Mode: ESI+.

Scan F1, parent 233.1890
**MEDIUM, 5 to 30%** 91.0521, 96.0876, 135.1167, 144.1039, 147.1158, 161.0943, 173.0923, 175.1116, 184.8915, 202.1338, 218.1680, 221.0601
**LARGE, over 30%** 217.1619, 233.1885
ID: The ion is C16H25O+. This scan alone may not settle the call. RT 396 s.

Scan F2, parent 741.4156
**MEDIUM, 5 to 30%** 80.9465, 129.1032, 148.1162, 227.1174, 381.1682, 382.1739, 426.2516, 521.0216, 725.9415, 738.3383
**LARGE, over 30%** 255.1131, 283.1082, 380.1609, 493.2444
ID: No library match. Ranked ion formulas (unconfirmed): C45H61N2O3S2+ (77% of fragment height). RT 267 s.

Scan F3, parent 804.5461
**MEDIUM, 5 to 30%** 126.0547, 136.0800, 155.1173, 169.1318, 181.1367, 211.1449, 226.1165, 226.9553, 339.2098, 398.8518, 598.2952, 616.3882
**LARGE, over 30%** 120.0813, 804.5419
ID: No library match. No confident formula. By mass alone: 120.0813 C8H10N+. Possible markers: 120.0813 (phenylalanine immonium). RT 278 s.

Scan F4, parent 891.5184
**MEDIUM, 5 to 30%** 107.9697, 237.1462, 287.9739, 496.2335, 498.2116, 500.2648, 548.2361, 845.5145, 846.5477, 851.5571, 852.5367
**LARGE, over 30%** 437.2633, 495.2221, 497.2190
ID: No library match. No confident formula. Losses from the precursor: CH2O2 to 845.5145. RT 360 s.

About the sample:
Sample origin: Prevotella timonensis
MS platform: maXis
Study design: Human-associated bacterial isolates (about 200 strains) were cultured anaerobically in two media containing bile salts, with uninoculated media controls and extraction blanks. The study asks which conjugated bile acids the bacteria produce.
Time: 72 h anaerobic incubation
Medium: fecal culture medium with bile salts
Method: polar C18 reverse phase, positive ESI, maXis Q-ToF
Extract: methanol
Material: bacterial culture
Strain: Prevotella timonensis CRIS 5C_B1
Data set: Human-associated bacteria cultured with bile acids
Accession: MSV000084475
